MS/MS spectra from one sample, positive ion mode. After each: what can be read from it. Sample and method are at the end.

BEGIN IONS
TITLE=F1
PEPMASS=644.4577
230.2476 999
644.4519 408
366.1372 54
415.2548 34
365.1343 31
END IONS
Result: Ranked ion formulas (unconfirmed): C31H66NO12+ (score 0.49, explains 70%). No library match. Elutes at 1.0 min.

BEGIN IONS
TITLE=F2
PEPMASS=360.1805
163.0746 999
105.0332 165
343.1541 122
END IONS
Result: [M+NH4]+ of C20H22O5; a weak lead is Di(propylene glycol) dibenzoate, CC(COCC(C)OC(=O)c1ccccc1)OC(=O)c1ccccc1 or something close to it. Elutes at 1.0 min.
Candidates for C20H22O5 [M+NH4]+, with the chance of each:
- 29% Di(propylene glycol) dibenzoate, CC(COCC(C)OC(=O)c1ccccc1)OC(=O)c1ccccc1
- 10% 2-(2-benzoyloxypropoxy)propyl benzoate, CC(COC(=O)c1ccccc1)OCC(C)OC(=O)c1ccccc1
- 8% 2-(1-benzoyloxypropan-2-yloxy)propyl benzoate, CC(COC(=O)c1ccccc1)OC(C)COC(=O)c1ccccc1
- 7% 3-(3-benzoyloxypropoxy)propyl benzoate, O=C(OCCCOCCCOC(=O)c1ccccc1)c1ccccc1
- 46% something else
Peaks:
- m/z 105.0332 C7H5O+
- m/z 163.0746 C10H11O2+
- m/z 343.1541 C20H23O5+ loss of NH3

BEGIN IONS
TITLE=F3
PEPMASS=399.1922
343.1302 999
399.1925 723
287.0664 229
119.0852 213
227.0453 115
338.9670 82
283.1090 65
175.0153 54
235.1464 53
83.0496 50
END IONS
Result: Mass differences fit C4H8 to 343.1302. Small ions: 119.0852 C9H11+. Ranked ion formulas (unconfirmed): C20H32O6P+ (score 0.17, explains 83%). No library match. Elutes at 1.0 min.

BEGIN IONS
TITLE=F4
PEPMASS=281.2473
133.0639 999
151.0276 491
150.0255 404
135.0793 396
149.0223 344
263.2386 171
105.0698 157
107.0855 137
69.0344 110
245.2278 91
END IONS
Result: The ion is C18H33O2+. Another ion of the same compound would help confirm this. Elutes at 1.0 min.

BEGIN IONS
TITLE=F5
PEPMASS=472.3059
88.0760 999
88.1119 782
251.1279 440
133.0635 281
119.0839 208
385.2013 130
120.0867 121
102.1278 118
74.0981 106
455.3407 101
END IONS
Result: Small ions: 102.1278 C6H16N+, 88.1119 C5H14N+, 88.0760 C4H10NO+. No formula scored well. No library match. Elutes at 1.0 min.

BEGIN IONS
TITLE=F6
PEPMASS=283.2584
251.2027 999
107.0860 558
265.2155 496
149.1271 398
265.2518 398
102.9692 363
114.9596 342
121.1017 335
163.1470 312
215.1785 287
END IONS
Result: No formula scored well. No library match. Elutes at 1.1 min.

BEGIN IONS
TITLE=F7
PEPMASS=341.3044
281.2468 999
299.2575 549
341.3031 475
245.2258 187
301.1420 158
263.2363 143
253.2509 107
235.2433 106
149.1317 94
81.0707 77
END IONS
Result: C21H41O3+; most likely C21H40O3 as [M+H]+. No structure assigned. Elutes at 1.1 min.
Peaks:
- m/z 81.0707 C6H9+
- m/z 149.1317 C11H17+
- m/z 245.2258 C18H29+ loss of C3H12O3
- m/z 253.2509 C17H33O+ loss of C4H8O2
- m/z 263.2363 C18H31O+ loss of C3H10O2
- m/z 281.2468 C18H33O2+ loss of C3H8O
- m/z 299.2575 C18H35O3+ loss of C3H6
- m/z 341.3031 precursor

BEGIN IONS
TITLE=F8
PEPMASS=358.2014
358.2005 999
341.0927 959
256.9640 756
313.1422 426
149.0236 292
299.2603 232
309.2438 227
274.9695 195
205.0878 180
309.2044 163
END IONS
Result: Mass differences fit C2H7N to 313.1422. No formula scored well. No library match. Elutes at 1.1 min.

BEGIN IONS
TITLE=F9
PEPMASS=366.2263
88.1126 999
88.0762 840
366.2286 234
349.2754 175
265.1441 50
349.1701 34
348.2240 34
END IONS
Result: Small ions: 88.1126 C5H14N+, 88.0762 C4H10NO+. Ranked ion formulas (unconfirmed): C20H32NO5+ (score 0.41, explains 59%). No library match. Elutes at 1.1 min.

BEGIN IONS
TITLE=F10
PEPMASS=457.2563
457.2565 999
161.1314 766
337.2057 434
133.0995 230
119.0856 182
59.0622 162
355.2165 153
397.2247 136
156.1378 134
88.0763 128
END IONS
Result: Small ions: 161.1314 C12H17+, 119.0856 C9H11+, 88.0763 C4H10NO+. No formula scored well. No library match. Elutes at 1.1 min.

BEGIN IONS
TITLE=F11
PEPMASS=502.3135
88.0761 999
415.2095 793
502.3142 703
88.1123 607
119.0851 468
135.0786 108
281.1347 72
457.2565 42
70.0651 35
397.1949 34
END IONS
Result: Small ions: 119.0851 C9H11+, 88.1123 C5H14N+, 88.0761 C4H10NO+. Ranked ion formulas (unconfirmed): C27H45NNaO6+ (score 0.12, explains 88%). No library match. Elutes at 1.1 min.

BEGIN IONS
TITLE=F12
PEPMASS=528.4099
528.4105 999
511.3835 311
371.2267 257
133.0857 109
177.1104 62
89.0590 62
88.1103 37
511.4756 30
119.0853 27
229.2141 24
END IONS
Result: [M+NH4]+ of C26H54O9; a weak lead is CCCCCCCCCCOCCOCCOCCOCCOCCOCCOCCOCCO or something close to it. Likely class: Organooxygen compounds. Elutes at 1.1 min.
Candidates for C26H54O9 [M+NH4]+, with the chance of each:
- 56% CCCCCCCCCCOCCOCCOCCOCCOCCOCCOCCOCCO
- 4% CC(C)CCCCCCCOCCOCCOCCOCCOCCOCCOCCOCCO
- 4% CCCCCC(CCC)COCCOCCOCCOCCOCCOCCOCCOCCO
- 36% something else
Peaks:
- m/z 89.0590 C4H9O2+
- m/z 119.0853 C9H11+
- m/z 133.0857 C6H13O3+
- m/z 177.1104 C8H17O4+
- m/z 229.2141 C14H29O2+
- m/z 371.2267 C16H35O9+
- m/z 511.3835 C26H55O9+ loss of NH3
- m/z 528.4105 precursor

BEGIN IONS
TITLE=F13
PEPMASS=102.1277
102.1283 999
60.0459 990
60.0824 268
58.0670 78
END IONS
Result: Tentative composition C6H16N+. Elutes at 1.1 min.

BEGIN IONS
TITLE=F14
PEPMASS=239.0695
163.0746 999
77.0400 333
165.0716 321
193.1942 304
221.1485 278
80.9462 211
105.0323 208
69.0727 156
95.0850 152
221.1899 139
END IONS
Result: Tentative composition C15H11O3+. This scan alone may not settle the call. Elutes at 1.1 min.

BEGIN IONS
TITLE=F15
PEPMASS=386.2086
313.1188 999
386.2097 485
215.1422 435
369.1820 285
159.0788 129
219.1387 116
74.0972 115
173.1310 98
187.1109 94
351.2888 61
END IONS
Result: Mass differences fit NH3 to 369.1820. Ranked ion formulas (unconfirmed): C21H28N3O4+ (score 0.53, explains 81%); C18H32N3O4S+ (score 0.11, explains 84%); C19H33NO5P+ (score 0.11, explains 77%). Under C21H28N3O4+: fragment formulas: 369.1820 C21H25N2O4+, 313.1188 C17H17N2O4+, 219.1387 C14H19O2+, 215.1422 C15H19O+, 187.1109 C13H15O+, 173.1310 C13H17+, 74.0972 C4H12N+. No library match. Elutes at 1.1 min.

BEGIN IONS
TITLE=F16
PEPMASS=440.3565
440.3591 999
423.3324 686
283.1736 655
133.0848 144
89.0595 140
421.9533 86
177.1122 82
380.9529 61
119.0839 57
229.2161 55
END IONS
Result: [M+NH4]+ of C22H46O7; a weak lead is CCCCCCCCCCOCCOCCOCCOCCOCCOCCO or something close to it. Likely class: Organooxygen compounds. Elutes at 1.1 min.
Candidates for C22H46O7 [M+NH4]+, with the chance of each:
- 58% CCCCCCCCCCOCCOCCOCCOCCOCCOCCO
- 5% CC(C)CCCCCCCOCCOCCOCCOCCOCCOCCO
- 3% CCCCCC(CCC)COCCOCCOCCOCCOCCOCCO
- 34% something else
Peaks:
- m/z 89.0595 C4H9O2+
- m/z 133.0848 C6H13O3+
- m/z 177.1122 C8H17O4+
- m/z 229.2161 C14H29O2+
- m/z 283.1736 C12H27O7+
- m/z 423.3324 C22H47O7+ loss of NH3
- m/z 440.3591 precursor

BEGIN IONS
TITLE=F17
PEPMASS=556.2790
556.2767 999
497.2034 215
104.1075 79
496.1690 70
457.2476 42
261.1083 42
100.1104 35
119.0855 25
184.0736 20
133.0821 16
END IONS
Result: Mass differences fit C3H9N to 497.2034. Small ions: 119.0855 C9H11+, 104.1075 C5H14NO+. Commonly read as 104.1075 (choline), though other structures fit. No formula scored well. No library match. Elutes at 1.1 min.

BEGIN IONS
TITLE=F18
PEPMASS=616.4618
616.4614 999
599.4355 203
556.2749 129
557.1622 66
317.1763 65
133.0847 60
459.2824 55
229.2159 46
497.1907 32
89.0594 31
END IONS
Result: Mass differences fit NH3 to 599.4355. Small ions: 89.0594 C4H9O2+. Commonly read as 89.0594 (polyethylene glycol unit), though other structures fit. No formula scored well. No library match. Elutes at 1.1 min.

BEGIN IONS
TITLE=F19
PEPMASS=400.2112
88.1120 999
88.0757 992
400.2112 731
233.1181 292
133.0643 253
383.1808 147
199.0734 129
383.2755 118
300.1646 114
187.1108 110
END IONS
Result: Tentative composition C23H30NO5+. This scan alone may not settle the call. Elutes at 1.1 min.
Peaks:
- m/z 133.0643 C9H9O+
- m/z 187.1108 C13H15O+
- m/z 199.0734 C13H11O2+
- m/z 233.1181 C14H17O3+
- m/z 400.2112 precursor

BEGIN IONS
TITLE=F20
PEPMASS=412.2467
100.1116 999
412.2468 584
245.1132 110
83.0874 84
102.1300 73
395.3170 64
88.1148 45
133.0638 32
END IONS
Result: Small ions: 100.1116 C6H14N+. Ranked ion formulas (unconfirmed): C18H39NO7P+ (score 0.31, explains 53%). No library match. Elutes at 1.1 min.

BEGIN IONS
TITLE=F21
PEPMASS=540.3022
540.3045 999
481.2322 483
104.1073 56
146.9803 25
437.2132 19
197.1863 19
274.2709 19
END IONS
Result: C26H48NNaO7P+; most likely C26H48NO7P as [M+Na]+. No structure assigned. Likely class: Glycerophospholipids. Elutes at 1.2 min.
Peaks:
- m/z 104.1073 C5H14NO+
- m/z 146.9803 C2H5NaO4P+
- m/z 481.2322 C23H39NaO7P+ loss of C3H9N
- m/z 540.3045 precursor

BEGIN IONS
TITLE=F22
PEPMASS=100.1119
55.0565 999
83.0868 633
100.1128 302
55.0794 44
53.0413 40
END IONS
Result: The ion is C6H14N+. This scan alone may not settle the call. Some main peaks are unassigned, so the spectrum may be mixed. Elutes at 1.2 min.

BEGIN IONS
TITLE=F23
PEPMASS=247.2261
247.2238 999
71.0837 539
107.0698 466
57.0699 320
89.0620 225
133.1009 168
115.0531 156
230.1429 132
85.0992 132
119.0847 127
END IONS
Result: Small ions: 107.0698 C4H11O3+, 57.0699 C4H9+. No formula scored well. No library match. Elutes at 1.2 min.

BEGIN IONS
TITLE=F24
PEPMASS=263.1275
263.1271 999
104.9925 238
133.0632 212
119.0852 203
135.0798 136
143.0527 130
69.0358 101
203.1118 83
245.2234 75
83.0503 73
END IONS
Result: The ion is C15H19O4+. This scan alone may not settle the call. Elutes at 1.2 min.

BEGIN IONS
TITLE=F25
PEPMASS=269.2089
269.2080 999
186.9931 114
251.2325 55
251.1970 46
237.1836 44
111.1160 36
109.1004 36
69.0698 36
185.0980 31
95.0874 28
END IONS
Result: Mass differences fit H2O to 251.1970. Small ions: 111.1160 C8H15+, 109.1004 C8H13+, 69.0698 C5H9+. No formula scored well. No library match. Elutes at 1.2 min.

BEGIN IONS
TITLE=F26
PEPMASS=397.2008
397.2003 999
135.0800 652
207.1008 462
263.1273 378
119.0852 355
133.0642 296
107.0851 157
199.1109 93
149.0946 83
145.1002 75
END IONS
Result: Tentative composition C24H29O5+. Elutes at 1.2 min.
Candidates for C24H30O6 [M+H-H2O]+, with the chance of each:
- 10% Dimethyldibenzylidene sorbitol, Cc1ccc(C2OC3COC(c4ccc(C)c(C)c4)OC3C(C(O)CO)O2)cc1C
- 3% Cc1cc(C)cc(C2OC3COC(c4cc(C)cc(C)c4)OC3C(C(O)CO)O2)c1
- 87% something else
Peaks:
- m/z 107.0851 C8H11+
- m/z 119.0852 C9H11+
- m/z 133.0642 C9H9O+
- m/z 135.0800 C9H11O+
- m/z 145.1002 C11H13+
- m/z 149.0946 C10H13O+
- m/z 199.1109 C14H15O+
- m/z 207.1008 C12H15O3+
- m/z 263.1273 C15H19O4+
- m/z 397.2003 precursor

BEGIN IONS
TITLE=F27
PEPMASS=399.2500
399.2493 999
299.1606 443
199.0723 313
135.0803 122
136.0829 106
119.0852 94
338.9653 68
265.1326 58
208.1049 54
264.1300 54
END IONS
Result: [M+H]+ of C18H39O7P; best candidate, uncertain: Tri(butoxyethyl)phosphate, CCCCOCCOP(=O)(OCCOCCCC)OCCOCCCC. Likely class: Organic phosphoric acids and derivatives. Elutes at 1.2 min.
Candidates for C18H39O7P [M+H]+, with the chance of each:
- 71% Tri(butoxyethyl)phosphate, CCCCOCCOP(=O)(OCCOCCCC)OCCOCCCC
- 5% tris[1-(2-methylpropoxy)ethyl] phosphate, CC(C)COC(C)OP(=O)(OC(C)OCC(C)C)OC(C)OCC(C)C
- 24% something else
Peaks:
- m/z 119.0852 C9H11+
- m/z 135.0803 C9H11O+
- m/z 199.0723 C6H16O5P+
- m/z 299.1606 C12H28O6P+
- m/z 399.2493 precursor

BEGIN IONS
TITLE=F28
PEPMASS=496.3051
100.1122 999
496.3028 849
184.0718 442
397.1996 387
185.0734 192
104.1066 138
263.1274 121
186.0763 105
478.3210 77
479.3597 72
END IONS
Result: Small ions: 104.1066 C5H14NO+, 100.1122 C6H14N+. No formula scored well. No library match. Elutes at 1.2 min.

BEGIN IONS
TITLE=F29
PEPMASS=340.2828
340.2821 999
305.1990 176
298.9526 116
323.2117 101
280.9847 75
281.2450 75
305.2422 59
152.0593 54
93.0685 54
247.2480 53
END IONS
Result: Tentative composition C20H38NO3+. This scan alone may not settle the call. Elutes at 1.2 min.

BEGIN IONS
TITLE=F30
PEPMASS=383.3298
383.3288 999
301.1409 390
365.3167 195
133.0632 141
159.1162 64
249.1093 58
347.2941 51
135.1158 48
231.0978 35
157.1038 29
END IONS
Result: Tentative composition C27H43O+. Elutes at 1.2 min.

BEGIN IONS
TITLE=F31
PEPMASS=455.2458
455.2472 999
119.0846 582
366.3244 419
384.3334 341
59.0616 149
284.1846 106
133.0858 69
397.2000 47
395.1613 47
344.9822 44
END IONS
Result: Small ions: 119.0846 C9H11+. No formula scored well. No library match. Elutes at 1.3 min.

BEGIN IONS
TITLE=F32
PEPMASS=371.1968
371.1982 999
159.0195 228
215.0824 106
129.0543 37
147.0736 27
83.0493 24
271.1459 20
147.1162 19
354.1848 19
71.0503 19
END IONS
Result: Small ions: 147.1162 C11H15+, 83.0493 C5H7O+. No formula scored well. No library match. Elutes at 1.3 min.

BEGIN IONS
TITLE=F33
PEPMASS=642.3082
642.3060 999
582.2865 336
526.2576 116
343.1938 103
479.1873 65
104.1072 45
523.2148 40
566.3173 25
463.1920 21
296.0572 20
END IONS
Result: Mass differences fit C2H4O2 to 582.2865. Small ions: 104.1072 C5H14NO+. No formula scored well. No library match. Elutes at 1.3 min.

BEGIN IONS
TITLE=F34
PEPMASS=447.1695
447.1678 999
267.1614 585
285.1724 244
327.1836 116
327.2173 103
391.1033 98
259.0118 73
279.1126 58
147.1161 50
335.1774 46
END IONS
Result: Mass differences fit C4H8 to 391.1033. Small ions: 147.1161 C11H15+. Ranked ion formulas (unconfirmed): C20H33O7P2+ (score 0.16, explains 83%); C21H27N4O5S+ (score 0.14, explains 82%). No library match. Elutes at 1.4 min.

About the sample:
Species: Ovis aries
Study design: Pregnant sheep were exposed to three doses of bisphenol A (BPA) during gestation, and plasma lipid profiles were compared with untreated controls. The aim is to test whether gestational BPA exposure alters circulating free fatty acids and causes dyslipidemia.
Dose: high
Material: plasma
Treatment: gestational BPA
Title: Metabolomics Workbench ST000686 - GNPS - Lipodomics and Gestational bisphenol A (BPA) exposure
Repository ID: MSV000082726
